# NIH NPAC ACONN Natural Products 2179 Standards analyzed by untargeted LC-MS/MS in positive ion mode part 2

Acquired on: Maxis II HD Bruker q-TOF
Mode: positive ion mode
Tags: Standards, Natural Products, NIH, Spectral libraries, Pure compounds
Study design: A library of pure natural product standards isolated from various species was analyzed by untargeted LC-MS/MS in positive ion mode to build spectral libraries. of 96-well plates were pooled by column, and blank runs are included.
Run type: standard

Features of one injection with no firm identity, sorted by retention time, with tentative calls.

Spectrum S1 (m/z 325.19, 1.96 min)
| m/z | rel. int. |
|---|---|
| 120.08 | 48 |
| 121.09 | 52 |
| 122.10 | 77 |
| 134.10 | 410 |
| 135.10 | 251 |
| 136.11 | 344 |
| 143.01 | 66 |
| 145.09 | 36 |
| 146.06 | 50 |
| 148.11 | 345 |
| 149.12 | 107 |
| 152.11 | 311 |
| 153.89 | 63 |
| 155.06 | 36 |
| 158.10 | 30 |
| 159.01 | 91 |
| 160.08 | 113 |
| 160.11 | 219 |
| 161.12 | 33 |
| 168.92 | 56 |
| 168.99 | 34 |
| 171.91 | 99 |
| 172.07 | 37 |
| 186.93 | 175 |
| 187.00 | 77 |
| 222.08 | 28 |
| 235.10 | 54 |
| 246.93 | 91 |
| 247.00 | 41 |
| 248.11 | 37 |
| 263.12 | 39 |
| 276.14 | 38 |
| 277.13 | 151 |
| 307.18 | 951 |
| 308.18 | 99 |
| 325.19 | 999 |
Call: Best ion formula, uncertain: C20H25N2O2+.

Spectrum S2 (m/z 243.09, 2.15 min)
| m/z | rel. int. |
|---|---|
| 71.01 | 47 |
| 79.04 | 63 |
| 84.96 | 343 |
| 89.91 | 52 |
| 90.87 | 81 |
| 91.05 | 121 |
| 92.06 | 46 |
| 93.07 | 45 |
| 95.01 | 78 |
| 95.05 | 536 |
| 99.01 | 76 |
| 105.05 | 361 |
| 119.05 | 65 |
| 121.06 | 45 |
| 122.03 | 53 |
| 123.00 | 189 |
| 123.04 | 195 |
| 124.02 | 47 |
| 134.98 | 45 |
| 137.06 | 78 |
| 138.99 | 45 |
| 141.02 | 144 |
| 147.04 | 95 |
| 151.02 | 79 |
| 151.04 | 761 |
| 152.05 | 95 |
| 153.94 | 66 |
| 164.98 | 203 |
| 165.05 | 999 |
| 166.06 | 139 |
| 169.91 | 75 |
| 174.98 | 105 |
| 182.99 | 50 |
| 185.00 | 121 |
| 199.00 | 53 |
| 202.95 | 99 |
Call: Best ion formula, uncertain: C11H15O6+.
Possible structures for C11H14O6 [M+H]+ (probability): Elenolic acid, COC(=O)C1=COC(C)C(C=O)C1CC(=O)O 14% | COC(=O)C1=COC2OCC3(O)C(O)CC1C23 4% | none of these 82%

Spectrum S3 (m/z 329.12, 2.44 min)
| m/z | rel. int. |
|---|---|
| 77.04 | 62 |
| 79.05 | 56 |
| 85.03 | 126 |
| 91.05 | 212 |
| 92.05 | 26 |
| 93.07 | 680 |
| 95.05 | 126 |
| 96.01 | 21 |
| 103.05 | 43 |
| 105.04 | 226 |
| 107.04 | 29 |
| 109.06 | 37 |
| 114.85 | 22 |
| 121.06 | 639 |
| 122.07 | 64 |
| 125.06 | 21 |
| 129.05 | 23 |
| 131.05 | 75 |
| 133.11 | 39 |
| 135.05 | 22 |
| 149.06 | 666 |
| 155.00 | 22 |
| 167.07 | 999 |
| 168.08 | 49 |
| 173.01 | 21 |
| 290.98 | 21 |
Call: Ion C15H21O8+, likely [M+H]+ of C15H20O8; structure open.

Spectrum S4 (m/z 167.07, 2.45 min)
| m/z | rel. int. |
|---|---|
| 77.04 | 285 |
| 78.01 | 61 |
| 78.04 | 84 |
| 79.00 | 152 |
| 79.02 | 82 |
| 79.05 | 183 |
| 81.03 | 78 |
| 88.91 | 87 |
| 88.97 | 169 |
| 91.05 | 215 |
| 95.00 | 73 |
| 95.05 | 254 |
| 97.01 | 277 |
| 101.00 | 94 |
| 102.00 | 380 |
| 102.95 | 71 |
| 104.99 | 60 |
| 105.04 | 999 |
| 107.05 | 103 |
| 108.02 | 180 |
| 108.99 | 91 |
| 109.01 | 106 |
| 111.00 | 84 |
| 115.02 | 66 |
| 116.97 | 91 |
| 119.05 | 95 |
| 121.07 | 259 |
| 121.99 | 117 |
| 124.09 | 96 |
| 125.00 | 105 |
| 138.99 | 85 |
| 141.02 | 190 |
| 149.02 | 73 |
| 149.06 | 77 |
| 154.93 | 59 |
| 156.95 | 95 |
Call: Best ion formula, uncertain: C9H11O3+.

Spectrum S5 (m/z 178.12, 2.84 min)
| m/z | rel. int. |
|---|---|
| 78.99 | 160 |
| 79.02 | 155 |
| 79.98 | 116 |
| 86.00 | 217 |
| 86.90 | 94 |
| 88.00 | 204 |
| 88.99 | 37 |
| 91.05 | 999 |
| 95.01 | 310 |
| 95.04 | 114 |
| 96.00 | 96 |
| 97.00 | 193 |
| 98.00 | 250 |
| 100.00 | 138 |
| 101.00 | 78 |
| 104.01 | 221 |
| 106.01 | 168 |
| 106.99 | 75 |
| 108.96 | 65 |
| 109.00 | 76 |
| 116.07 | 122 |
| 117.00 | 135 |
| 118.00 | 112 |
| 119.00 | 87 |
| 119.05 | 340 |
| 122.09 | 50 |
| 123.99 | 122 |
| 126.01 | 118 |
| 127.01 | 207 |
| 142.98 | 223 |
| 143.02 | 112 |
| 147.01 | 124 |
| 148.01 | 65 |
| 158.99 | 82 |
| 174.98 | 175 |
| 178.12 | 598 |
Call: Best ion formula, uncertain: C11H16NO+.

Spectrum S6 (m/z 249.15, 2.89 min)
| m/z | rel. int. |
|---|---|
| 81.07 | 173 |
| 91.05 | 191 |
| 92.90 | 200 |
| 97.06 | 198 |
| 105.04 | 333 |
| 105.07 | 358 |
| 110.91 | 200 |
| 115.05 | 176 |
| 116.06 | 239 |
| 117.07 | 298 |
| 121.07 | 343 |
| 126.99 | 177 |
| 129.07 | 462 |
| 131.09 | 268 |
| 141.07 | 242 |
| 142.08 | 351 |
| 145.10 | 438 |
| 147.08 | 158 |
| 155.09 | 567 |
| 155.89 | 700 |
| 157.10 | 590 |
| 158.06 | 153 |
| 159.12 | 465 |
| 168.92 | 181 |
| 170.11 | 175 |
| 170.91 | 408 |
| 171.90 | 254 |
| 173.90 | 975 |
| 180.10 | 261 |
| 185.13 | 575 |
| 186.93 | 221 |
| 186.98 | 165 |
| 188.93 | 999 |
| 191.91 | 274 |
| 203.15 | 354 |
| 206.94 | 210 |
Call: Ion formula C15H21O3+; adduct and structure open.

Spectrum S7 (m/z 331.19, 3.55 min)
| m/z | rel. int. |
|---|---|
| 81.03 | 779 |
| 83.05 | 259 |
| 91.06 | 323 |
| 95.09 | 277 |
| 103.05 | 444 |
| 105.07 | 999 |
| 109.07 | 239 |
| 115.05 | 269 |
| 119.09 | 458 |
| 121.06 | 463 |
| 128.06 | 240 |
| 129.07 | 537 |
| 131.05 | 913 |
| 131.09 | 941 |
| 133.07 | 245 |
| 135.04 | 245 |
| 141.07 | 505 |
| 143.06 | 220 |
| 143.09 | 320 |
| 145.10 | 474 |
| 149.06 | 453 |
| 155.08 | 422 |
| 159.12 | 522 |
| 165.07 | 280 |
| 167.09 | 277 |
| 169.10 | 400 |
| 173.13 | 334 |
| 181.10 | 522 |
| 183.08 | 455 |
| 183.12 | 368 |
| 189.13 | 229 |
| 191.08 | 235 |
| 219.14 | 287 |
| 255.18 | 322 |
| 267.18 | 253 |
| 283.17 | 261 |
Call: Ion C20H27O4+, likely [M+H]+ of C20H26O4; structure open.

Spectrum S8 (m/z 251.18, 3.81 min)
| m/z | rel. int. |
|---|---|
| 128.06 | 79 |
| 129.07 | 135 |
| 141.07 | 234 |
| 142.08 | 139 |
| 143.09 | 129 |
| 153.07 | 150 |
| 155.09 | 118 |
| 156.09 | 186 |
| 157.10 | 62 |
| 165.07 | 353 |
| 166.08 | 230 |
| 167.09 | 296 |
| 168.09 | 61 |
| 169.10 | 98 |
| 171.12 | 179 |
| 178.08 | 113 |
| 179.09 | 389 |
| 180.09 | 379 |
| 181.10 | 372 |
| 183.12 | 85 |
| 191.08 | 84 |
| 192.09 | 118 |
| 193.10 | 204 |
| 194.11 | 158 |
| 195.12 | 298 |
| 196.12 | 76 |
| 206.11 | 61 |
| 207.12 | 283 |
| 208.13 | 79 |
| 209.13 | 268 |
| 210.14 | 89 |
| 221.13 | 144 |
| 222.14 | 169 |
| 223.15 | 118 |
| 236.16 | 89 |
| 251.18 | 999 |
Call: Best ion formula, uncertain: C19H23+.

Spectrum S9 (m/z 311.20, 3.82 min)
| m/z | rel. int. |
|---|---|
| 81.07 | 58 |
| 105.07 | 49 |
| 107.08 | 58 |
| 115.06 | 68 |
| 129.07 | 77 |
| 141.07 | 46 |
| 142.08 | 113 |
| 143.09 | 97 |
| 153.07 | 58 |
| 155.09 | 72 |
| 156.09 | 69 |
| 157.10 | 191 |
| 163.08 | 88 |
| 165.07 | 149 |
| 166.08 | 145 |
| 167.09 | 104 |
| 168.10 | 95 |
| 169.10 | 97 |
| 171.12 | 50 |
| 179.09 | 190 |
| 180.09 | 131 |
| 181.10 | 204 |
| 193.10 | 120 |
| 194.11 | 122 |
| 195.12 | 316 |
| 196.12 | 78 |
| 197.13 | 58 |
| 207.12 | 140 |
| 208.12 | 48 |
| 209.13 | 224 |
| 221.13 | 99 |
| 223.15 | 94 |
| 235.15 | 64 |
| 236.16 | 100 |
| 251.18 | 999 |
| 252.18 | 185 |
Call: Ion C21H27O2+, likely [M+H]+ of C21H26O2; structure open.
